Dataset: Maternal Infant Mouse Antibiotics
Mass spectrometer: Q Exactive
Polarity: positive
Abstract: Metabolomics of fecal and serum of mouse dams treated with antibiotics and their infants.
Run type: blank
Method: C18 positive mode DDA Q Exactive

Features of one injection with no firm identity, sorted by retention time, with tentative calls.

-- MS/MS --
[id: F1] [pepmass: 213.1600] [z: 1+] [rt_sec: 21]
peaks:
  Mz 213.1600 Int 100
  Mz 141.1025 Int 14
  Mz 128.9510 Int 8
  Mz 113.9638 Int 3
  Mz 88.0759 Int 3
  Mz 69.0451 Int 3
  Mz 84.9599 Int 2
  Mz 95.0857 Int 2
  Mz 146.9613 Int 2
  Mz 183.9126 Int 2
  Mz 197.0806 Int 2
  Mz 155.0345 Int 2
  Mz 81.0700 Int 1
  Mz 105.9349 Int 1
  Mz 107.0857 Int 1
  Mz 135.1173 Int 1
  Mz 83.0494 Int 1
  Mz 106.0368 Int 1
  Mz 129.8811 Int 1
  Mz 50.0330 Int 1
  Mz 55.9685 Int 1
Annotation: Likely formula C11H20N2O2 ([M+H]+, ion C11H21N2O2+).

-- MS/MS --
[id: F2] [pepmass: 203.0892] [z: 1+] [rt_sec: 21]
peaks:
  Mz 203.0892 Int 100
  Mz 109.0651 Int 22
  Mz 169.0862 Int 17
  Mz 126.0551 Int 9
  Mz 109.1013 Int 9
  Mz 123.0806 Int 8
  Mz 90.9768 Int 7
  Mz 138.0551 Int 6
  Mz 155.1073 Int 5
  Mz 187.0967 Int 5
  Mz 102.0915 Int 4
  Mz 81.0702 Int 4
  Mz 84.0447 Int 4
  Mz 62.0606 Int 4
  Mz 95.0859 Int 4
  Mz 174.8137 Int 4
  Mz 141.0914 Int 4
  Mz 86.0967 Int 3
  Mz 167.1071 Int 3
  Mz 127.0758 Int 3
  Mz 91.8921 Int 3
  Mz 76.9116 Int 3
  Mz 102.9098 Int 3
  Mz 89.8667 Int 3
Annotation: Small ions: 126.0551 C6H8NO2+, 84.0447 C4H6NO+, 62.0606 C2H8NO+. Commonly read as 84.0447 (glutamate or glutamine fragment), though other structures fit.

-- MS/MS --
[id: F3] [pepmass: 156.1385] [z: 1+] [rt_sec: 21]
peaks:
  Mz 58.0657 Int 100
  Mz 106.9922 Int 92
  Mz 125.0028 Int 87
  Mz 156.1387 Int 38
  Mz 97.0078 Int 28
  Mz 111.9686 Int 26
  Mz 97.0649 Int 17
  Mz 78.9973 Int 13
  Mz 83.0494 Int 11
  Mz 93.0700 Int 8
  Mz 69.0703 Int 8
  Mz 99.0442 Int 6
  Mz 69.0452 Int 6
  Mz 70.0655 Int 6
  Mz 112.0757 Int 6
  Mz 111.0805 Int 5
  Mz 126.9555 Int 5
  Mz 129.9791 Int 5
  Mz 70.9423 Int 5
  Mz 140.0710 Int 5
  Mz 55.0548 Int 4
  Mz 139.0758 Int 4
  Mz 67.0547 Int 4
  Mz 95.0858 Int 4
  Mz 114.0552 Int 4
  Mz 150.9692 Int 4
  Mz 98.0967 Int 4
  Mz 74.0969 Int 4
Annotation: Losses from the precursor: C3H9N to 97.0649. Likely formula C9H17NO ([M+H]+, ion C9H18NO+). Much of the strong signal is not assigned to this ion.

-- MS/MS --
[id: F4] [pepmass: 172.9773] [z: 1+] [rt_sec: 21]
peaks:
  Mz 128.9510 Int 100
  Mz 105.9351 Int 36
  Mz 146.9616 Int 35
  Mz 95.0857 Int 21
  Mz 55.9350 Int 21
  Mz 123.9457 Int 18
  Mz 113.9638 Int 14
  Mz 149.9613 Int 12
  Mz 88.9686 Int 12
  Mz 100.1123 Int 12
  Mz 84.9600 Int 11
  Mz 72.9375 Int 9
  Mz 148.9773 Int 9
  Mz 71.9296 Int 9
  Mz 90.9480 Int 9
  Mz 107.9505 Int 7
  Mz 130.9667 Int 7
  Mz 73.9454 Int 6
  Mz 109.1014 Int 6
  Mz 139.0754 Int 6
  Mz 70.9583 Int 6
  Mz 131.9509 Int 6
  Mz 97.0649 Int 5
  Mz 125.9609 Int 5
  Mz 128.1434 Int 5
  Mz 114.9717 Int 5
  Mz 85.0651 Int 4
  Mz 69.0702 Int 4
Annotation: Likely inorganic or metal-containing ion.

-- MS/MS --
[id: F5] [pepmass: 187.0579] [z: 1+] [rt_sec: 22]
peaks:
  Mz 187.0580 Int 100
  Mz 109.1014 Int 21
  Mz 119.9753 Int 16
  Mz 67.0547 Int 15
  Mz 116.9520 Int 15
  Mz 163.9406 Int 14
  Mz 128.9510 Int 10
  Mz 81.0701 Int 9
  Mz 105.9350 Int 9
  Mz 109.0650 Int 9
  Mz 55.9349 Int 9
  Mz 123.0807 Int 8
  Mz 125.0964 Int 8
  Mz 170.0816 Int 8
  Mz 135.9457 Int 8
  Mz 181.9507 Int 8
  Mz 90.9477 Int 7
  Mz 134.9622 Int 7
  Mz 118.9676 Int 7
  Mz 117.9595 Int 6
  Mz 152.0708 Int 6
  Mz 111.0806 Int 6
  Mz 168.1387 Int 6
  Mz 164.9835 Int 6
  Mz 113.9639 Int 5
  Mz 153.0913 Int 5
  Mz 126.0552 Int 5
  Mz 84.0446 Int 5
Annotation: Best ion formula, uncertain: C6H12NaO5+. Another ion of the same compound would help confirm this.

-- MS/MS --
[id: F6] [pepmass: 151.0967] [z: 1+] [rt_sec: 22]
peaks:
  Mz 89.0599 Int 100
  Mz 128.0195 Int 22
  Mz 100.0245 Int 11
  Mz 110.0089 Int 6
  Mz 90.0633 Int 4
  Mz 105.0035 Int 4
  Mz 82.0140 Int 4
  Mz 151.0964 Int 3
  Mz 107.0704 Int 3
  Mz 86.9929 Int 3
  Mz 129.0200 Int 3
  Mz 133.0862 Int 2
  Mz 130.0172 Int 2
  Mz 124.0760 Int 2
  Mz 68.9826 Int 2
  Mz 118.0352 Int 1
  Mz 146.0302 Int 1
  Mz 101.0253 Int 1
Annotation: Likely Triethylene glycol, OCCOCCOCCO (C6H14O4, [M+H]+). Class: Organooxygen compounds.
Possible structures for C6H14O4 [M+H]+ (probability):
  Triethylene glycol, OCCOCCOCCO 0.79
  something else 0.21

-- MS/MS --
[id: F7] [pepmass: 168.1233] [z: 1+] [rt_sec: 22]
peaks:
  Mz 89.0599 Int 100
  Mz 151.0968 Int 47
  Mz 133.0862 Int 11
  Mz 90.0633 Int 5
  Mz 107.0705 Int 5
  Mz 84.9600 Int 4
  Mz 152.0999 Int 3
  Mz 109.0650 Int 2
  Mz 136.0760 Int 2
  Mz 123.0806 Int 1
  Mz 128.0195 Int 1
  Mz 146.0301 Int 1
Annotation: Losses from the precursor: NH3 to 151.0968, H2O + NH3 to 133.0862. Likely Triethylene glycol, OCCOCCOCCO (C6H14O4, [M+NH4]+). Class: Organooxygen compounds.
Possible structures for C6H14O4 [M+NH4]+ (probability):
  Triethylene glycol, OCCOCCOCCO 0.79
  something else 0.21

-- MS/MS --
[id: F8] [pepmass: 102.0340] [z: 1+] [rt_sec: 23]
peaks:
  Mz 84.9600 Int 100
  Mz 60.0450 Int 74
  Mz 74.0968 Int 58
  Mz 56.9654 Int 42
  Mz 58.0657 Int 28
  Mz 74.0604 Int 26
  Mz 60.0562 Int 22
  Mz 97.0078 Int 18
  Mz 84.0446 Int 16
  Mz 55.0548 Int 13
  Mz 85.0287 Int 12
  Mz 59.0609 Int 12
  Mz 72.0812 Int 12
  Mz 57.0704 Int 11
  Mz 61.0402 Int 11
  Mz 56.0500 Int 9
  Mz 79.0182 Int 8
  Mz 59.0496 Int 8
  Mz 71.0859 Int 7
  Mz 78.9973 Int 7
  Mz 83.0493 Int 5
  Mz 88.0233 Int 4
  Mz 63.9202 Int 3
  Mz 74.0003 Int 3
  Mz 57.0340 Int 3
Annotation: Unknown.
